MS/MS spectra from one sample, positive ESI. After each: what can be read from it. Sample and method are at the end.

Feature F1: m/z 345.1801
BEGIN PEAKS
184.111   8% [C13H14N+]
212.106   9% [C14H14NO+]
268.097   100% [C16H14NO3+ (loss of C3H11NO)]
269.098   16%
286.106   9% [C16H16NO4+ (loss of C3H9N)]
300.122   31% [C17H18NO4+ (loss of C2H7N)]
301.128   6%
END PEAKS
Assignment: Tentative composition C19H25N2O4+. (p = 0.86). RT 5.1 min.
Ranked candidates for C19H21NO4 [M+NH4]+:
  0.43 CC(C)OC(=O)c1cc2cc3c4c(c2oc1=O)CCCN4CCC3
  0.57 other

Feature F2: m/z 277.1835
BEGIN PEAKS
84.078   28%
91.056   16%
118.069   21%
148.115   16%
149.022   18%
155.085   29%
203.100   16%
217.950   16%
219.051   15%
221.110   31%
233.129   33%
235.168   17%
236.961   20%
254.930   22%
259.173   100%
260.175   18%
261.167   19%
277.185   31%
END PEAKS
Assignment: Mass differences fit H2O to 259.173. RT 4.9 min.

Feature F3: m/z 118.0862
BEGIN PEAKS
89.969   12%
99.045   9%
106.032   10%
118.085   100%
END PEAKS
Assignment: Tentative composition C5H12NO2+. RT 4.7 min.

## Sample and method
Organism: Homo sapiens
Acquired on: maXis
Preparation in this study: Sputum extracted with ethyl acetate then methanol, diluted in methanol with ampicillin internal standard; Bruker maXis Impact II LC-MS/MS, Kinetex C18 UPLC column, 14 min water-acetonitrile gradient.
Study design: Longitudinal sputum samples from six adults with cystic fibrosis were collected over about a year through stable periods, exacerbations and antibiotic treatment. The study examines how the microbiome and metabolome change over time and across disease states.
Sample: clinical group: cystic fibrosis; extract: ethyl acetate and methanol; method: Bruker maXis Impact II, C18 reversed-phase LC-MS/MS; material: sputum
Data set: Longitudinal CF Sputum Samples
Tags: Cystic Fibrosis
